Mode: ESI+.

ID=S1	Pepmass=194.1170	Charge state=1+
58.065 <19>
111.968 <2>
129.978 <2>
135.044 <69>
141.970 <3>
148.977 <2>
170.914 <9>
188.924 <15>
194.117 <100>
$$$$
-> [M]+ of C11H16NO2; a weak lead is (4-carboxyphenyl)methyl-trimethylazanium, C[N+](C)(C)Cc1ccc(C(=O)O)cc1 or something close to it. Confidence 0.51. RT 12.3 min.
Candidates for C11H16NO2 [M]+, with the chance of each: (4-carboxyphenyl)methyl-trimethylazanium, C[N+](C)(C)Cc1ccc(C(=O)O)cc1, p=0.40; (3-carboxyphenyl)methyl-trimethylazanium, C[N+](C)(C)Cc1cccc(C(=O)O)c1, p=0.03; other, p=0.57
Peaks: 58.065 C3H8N+; 135.044 C8H7O2+; 194.117 C11H16NO2+ precursor

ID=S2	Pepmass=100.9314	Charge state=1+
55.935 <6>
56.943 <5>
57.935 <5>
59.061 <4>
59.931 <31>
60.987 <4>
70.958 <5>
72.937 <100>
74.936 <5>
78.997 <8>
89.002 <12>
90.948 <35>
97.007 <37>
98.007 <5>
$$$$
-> Reads as inorganic or metal-containing ion. Confidence 0.80. RT 12.3 min.

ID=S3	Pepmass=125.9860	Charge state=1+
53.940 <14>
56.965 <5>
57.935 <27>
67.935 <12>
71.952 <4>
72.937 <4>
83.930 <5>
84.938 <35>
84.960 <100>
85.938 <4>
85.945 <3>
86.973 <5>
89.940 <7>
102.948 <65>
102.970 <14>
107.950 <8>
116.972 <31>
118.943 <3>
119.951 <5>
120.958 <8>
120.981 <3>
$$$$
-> Reads as inorganic or metal-containing ion. Confidence 0.80. RT 12.4 min.

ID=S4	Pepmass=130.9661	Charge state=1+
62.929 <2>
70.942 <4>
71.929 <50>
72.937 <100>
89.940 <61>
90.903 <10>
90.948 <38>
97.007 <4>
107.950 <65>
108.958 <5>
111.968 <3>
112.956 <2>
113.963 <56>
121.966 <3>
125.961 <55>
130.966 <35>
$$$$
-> Reads as inorganic or metal-containing ion. Confidence 0.80. RT 12.4 min.

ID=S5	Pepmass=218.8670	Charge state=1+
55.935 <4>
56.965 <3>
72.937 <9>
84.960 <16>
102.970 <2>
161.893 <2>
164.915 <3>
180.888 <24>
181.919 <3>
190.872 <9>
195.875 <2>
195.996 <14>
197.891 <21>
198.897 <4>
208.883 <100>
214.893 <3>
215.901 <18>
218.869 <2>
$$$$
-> Reads as inorganic or metal-containing ion. Confidence 0.80. RT 12.3 min.

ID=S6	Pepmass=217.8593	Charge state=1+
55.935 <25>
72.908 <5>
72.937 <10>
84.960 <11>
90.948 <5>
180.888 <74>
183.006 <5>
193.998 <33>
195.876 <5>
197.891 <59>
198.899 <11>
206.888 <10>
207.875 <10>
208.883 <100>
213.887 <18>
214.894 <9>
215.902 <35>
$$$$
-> Reads as inorganic or metal-containing ion. Confidence 0.80. RT 12.3 min.

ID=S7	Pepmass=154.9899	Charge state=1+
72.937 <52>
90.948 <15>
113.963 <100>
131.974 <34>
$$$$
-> Reads as inorganic or metal-containing ion. Confidence 0.80. RT 12.4 min.

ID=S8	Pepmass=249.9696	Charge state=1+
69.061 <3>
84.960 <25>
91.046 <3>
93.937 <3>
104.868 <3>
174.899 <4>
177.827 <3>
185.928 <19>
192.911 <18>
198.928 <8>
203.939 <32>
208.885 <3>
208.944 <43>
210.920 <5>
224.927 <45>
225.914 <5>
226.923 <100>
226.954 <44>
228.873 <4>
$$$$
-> Reads as inorganic or metal-containing ion. Confidence 0.80. RT 12.2 min.

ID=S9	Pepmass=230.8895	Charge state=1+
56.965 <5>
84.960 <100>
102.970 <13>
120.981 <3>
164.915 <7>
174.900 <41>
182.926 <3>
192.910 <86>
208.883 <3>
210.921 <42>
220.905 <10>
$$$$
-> Reads as inorganic or metal-containing ion. Confidence 0.80. RT 12.4 min.

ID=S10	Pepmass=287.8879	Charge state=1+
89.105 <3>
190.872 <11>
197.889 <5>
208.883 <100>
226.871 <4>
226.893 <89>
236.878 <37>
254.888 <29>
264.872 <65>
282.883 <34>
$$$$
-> Reads as inorganic or metal-containing ion. Confidence 0.80. RT 12.4 min.

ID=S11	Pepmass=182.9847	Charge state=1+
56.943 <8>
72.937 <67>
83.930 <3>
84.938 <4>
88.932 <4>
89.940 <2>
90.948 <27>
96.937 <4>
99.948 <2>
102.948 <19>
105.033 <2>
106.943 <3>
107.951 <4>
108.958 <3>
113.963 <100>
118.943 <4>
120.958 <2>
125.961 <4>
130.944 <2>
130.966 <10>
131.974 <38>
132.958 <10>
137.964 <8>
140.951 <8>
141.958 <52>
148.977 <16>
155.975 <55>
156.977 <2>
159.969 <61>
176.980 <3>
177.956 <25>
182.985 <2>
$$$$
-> Reads as inorganic or metal-containing ion. Confidence 0.80. RT 12.3 min.

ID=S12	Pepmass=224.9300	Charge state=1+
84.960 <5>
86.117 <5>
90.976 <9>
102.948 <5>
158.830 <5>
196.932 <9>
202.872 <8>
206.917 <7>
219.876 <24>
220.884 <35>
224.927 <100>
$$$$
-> Reads as inorganic or metal-containing ion. Confidence 0.80. RT 12.3 min.

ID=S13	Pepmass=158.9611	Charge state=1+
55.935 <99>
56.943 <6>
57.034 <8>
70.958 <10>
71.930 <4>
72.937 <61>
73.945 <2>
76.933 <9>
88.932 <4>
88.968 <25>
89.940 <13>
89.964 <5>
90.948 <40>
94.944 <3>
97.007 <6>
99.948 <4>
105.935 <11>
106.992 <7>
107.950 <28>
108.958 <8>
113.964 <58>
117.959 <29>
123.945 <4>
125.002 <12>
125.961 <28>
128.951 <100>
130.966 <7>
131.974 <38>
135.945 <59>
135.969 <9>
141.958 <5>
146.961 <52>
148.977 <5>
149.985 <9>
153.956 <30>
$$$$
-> Reads as inorganic or metal-containing ion. Confidence 0.80. RT 12.2 min.

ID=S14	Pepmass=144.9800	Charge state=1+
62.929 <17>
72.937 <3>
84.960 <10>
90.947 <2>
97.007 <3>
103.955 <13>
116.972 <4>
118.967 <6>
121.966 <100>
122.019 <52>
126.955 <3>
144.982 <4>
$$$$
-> Reads as inorganic or metal-containing ion. Confidence 0.80. RT 12.4 min.

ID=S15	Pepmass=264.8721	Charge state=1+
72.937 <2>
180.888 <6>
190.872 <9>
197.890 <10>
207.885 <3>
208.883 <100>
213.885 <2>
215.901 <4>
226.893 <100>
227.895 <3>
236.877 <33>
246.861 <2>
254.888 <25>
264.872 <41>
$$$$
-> Reads as inorganic or metal-containing ion. Confidence 0.80. RT 12.4 min.

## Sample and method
Source: Mus musculus
Mass spectrometer: Q Exactive
Preparation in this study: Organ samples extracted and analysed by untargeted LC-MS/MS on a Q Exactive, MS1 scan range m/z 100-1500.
Sex: female
Material: trachea
Title: ABX 3D Mouse Plates 22-28
Keywords: 3DMouse
